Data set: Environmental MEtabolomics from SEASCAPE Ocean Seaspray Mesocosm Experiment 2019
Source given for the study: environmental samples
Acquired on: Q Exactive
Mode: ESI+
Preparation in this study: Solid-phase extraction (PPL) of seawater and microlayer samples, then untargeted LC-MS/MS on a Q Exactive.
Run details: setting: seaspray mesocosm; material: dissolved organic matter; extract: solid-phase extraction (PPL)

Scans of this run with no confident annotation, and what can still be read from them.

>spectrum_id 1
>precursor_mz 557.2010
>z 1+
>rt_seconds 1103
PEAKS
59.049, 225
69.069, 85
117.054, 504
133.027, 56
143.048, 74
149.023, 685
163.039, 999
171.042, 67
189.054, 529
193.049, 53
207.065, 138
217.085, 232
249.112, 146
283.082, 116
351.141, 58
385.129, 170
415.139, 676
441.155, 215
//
Tentative composition C29H33O11+.
Annotated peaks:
  441.155: C24H25O8+
  415.139: C22H23O8+
  283.082: C13H15O7+
  249.112: C14H17O4+
  217.085: C13H13O3+
  207.065: C11H11O4+
  193.049: C10H9O4+
  189.054: C11H9O3+
  163.039: C9H7O3+
  149.023: C8H5O3+
  143.048: C10H7O+
  117.054: C5H9O3+
  69.069: C5H9+
  59.049: C3H7O+

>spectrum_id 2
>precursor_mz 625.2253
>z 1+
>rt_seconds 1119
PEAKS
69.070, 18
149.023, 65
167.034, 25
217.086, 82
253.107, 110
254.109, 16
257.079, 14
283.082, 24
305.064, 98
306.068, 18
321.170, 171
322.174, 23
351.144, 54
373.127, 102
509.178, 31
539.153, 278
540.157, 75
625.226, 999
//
Tentative composition C31H38NaO12+.
Annotated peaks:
  625.226: C31H38NaO12+ precursor
  373.127: C20H21O7+
  351.144: C18H23O7+
  321.170: C18H25O5+
  253.107: C13H17O5+
  217.086: C13H13O3+
  167.034: C8H7O4+
  149.023: C8H5O3+
  69.070: C5H9+

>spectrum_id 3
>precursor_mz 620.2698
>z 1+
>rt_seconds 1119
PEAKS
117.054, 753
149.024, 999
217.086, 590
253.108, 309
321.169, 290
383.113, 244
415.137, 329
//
Tentative composition C31H42NO12+.
Annotated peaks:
  415.137: C22H23O8+
  383.113: C21H19O7+
  321.169: C18H25O5+
  217.086: C13H13O3+
  149.024: C8H5O3+
  117.054: C5H9O3+
